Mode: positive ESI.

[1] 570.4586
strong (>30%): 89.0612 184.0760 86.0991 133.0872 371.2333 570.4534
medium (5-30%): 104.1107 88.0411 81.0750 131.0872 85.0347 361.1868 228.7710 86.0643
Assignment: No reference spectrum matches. No formula scored well. By mass alone: 89.0612 C4H9O2+. Often a marker: 89.0612 (polyethylene glycol unit); isomers are possible. tR 236 s.

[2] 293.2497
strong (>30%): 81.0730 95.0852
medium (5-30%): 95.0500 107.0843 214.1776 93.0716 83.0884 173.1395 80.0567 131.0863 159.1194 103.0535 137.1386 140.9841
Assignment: The ion is C19H33O2+. A better scan would help confirm this. Much of the strong signal is not assigned to this ion. tR 237 s.

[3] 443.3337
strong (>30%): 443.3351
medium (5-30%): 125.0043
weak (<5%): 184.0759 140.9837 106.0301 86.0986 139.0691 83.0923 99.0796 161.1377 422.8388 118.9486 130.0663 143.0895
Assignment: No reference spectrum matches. No formula scored well. tR 239 s.

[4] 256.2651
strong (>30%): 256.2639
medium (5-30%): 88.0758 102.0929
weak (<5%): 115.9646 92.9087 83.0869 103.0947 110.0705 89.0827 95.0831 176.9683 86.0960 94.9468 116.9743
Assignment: C16H34NO+; most likely C16H33NO as [M+H]+. No structure assigned. tR 242 s.

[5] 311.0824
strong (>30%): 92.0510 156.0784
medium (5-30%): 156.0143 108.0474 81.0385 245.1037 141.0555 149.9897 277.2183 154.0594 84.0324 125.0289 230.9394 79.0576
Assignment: [M+H]+ of C12H14N4O4S; best candidate, uncertain: Sulfadimethoxine, COc1cc(NS(=O)(=O)c2ccc(N)cc2)nc(OC)n1. Confidence 0.56. tR 244 s.
Chance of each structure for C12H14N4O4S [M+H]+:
  Sulfadimethoxine, COc1cc(NS(=O)(=O)c2ccc(N)cc2)nc(OC)n1, p=0.56
  Sulfadoxine, COc1ncnc(NS(=O)(=O)c2ccc(N)cc2)c1OC, p=0.13
  sulphamoprine, COc1cc(OC)nc(NS(=O)(=O)c2ccc(N)cc2)n1, p=0.08
  COc1cc(NS(=O)(=O)c2ccc(N)cc2)nc(CO)n1 (in silico), p=0.03
  other, p=0.20
Peak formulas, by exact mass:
  92.0510: C6H6N+
  108.0474: C3H10NOS+
  141.0555: C7H9O3+ (loss of C5H6N4OS)
  245.1037: C12H13N4O2+ (loss of H2O2S)

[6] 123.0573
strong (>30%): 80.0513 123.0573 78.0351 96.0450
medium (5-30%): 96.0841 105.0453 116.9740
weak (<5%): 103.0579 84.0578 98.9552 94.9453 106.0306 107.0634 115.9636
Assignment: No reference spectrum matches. No formula scored well. Mass differences fit HNCO to 80.0513, CH3NO to 78.0351. tR 245 s.

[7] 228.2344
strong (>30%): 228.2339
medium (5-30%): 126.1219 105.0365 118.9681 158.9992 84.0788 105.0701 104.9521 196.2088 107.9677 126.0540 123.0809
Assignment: Best ion formula, uncertain: C14H30NO+. A better scan would help confirm this. tR 246 s.

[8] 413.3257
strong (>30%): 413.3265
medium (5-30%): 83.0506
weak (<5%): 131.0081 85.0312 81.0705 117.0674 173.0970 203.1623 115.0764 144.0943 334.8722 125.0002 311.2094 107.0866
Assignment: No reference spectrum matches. No formula scored well. By mass alone: 107.0866 C8H11+, 83.0506 C5H7O+, 81.0705 C6H9+. tR 247 s.

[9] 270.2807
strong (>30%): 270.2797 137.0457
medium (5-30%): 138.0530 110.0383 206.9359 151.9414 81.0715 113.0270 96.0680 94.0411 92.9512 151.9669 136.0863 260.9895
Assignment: Best ion formula, uncertain: C17H36NO+. A better scan would help confirm this. tR 256 s.

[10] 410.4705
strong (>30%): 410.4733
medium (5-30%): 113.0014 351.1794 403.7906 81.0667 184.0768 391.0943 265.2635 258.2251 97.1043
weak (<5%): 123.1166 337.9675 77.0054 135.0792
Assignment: Best ion formula, uncertain: C28H60N+. A better scan would help confirm this. tR 256 s.

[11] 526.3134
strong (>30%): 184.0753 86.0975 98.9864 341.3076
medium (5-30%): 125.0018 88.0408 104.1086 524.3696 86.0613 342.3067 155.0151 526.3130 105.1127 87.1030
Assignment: Likely the lipid LPS 18:0 (C24H48NO9P, [M+H]+). Confidence 0.82. tR 260 s.
Peak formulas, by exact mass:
  86.0613: C4H8NO+
  86.0975: C5H12N+
  88.0408: C3H6NO2+
  104.1086: C5H14NO+
  341.3076: C21H41O3+ (loss of C3H8NO6P)
  526.3130: precursor

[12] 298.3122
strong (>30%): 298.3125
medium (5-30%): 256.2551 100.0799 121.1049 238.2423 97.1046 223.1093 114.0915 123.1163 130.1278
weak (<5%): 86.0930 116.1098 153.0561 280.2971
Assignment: Best ion formula, uncertain: C19H40NO+. A better scan would help confirm this. tR 264 s.

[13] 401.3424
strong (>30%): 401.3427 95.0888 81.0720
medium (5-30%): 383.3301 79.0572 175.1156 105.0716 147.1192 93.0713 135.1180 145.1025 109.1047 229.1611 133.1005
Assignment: The ion is C27H45O2+. Much of the strong signal is not assigned to this ion. tR 264 s.

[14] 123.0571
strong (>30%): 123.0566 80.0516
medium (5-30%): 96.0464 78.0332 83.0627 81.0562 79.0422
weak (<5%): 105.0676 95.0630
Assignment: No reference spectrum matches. No formula scored well. Mass differences fit HCN to 96.0464, HNCO to 80.0516. tR 269 s.

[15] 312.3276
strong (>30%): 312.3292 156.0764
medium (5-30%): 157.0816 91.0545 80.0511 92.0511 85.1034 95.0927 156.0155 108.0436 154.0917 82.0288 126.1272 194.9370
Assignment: Best ion formula, uncertain: C20H42NO+. A better scan would help confirm this. tR 270 s.

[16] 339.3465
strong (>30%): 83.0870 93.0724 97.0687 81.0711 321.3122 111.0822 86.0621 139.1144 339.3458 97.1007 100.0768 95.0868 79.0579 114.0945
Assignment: Best ion formula, uncertain: C22H44NO+. What was isolated is the M+1 isotope of that ion. tR 275 s.

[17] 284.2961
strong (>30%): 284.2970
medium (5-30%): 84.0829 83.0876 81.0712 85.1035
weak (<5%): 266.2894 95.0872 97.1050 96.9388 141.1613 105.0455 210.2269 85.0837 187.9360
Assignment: C18H38NO+; most likely C18H37NO as [M+H]+. No structure assigned. tR 278 s.

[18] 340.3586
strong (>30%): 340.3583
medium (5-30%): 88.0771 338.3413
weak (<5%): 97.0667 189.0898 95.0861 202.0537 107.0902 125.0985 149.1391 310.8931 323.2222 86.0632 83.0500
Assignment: The ion is C22H46NO+. A better scan would help confirm this. tR 282 s.

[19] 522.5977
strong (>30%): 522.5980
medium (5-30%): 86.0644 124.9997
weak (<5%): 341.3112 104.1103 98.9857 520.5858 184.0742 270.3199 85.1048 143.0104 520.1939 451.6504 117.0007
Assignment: Best ion formula, uncertain: C36H76N+. tR 290 s.

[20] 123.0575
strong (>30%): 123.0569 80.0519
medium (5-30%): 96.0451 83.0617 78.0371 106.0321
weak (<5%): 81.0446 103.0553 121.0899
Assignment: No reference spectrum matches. No formula scored well. Mass differences fit HNCO to 80.0519, CH3NO to 78.0371. By mass alone: 83.0617 C4H7N2+. tR 306 s.

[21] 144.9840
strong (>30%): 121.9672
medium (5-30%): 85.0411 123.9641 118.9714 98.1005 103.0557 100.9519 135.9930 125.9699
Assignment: Best ion formula, uncertain: C5H2N2NaS+. Much of the strong signal is not assigned to this ion. tR 315 s.

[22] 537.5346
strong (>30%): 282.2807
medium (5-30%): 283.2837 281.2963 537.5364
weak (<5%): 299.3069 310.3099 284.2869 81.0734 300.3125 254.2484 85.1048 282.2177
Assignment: [M+H]+ of C34H68N2O2; a weak lead is N-[2-(hexadecanoylamino)ethyl]hexadecanamide, CCCCCCCCCCCCCCCC(=O)NCCNC(=O)CCCCCCCCCCCCCCC or something close to it. Likely class: Fatty Acyls. Confidence 0.68. tR 324 s.
Chance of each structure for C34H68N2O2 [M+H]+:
  N-[2-(hexadecanoylamino)ethyl]hexadecanamide, CCCCCCCCCCCCCCCC(=O)NCCNC(=O)CCCCCCCCCCCCCCC, p=0.68
  other, p=0.32
Peak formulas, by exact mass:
  281.2963: C18H37N2+
  282.2807: C18H36NO+
  299.3069: C18H39N2O+
  537.5364: precursor

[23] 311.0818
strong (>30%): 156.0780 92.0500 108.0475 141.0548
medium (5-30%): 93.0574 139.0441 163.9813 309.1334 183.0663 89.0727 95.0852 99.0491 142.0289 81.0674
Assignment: Likely Sulfadimethoxine, COc1cc(NS(=O)(=O)c2ccc(N)cc2)nc(OC)n1 (C12H14N4O4S, [M+H]+). Confidence 0.75. tR 324 s.
Chance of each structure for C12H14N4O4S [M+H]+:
  Sulfadimethoxine, COc1cc(NS(=O)(=O)c2ccc(N)cc2)nc(OC)n1, p=0.75
  Sulfadoxine, COc1ncnc(NS(=O)(=O)c2ccc(N)cc2)c1OC, p=0.07
  sulphamoprine, COc1cc(OC)nc(NS(=O)(=O)c2ccc(N)cc2)n1, p=0.06
  other, p=0.12
Peak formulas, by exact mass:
  89.0727: C3H9N2O+
  92.0500: C6H6N+ (piece *c1ccc(N)cc1)
  95.0852: C7H11+
  108.0475: C3H10NOS+
  139.0441: C4H11O3S+ (loss of C8H4N4O)
  141.0548: C7H9O3+ (loss of C5H6N4OS)
  156.0780: C6H10N3O2+ (piece *Nc1cc(OC)nc(OC)n1)

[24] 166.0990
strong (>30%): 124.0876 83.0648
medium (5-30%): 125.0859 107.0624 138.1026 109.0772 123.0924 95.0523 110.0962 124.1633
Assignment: Best ion formula, uncertain: C8H12N3O+. Confidence 0.64. tR 329 s.
Peak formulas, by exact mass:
  109.0772: C6H9N2+ (loss of C2H3NO)
  110.0962: C7H12N+ (loss of CN2O)
  123.0924: C7H11N2+ (loss of HNCO)
  124.0876: C6H10N3+ (loss of C2H2O)
  138.1026: C7H12N3+ (loss of CO)

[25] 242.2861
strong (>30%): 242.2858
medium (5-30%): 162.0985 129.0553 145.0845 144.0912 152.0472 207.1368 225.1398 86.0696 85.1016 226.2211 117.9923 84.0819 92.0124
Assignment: Best ion formula, uncertain: C16H36N+. A better scan would help confirm this. Much of the strong signal is not assigned to this ion. tR 334 s.

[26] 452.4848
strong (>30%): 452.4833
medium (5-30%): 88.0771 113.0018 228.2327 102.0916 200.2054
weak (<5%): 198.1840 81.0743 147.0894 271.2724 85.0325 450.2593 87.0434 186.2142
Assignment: Best ion formula, uncertain: C30H62NO+. A better scan would help confirm this. tR 336 s.

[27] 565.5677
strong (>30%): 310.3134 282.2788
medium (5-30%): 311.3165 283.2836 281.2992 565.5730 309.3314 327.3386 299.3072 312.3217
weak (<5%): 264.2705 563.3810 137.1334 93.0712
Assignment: Likely N-[2-(hexadecanoylamino)ethyl]octadecanamide, CCCCCCCCCCCCCCCCCC(=O)NCCNC(=O)CCCCCCCCCCCCCCC or a close isomer (C36H72N2O2, [M+H]+). Confidence 0.72. tR 343 s.
Chance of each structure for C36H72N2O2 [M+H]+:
  N-[2-(hexadecanoylamino)ethyl]octadecanamide, CCCCCCCCCCCCCCCCCC(=O)NCCNC(=O)CCCCCCCCCCCCCCC, p=0.72
  other, p=0.28
Peak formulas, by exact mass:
  282.2788: C18H36NO+
  299.3072: C18H39N2O+
  310.3134: C20H40NO+
  327.3386: C20H43N2O+
  565.5730: precursor

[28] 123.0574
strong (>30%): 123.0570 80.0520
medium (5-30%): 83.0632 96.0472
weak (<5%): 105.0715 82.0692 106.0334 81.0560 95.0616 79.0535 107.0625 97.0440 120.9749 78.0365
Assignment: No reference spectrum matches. No formula scored well. Mass differences fit HCN to 96.0472, HNCO to 80.0520. tR 346 s.

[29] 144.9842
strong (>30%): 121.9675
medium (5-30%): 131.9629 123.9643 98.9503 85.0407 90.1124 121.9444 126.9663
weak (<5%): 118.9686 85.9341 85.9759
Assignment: Best ion formula, uncertain: C5H2N2NaS+. A better scan would help confirm this. Much of the strong signal is not assigned to this ion. tR 346 s.

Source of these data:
Organism: Mus musculus
Mass spectrometer: maXis
Health: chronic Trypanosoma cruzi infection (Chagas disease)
Material: heart tissue
Title: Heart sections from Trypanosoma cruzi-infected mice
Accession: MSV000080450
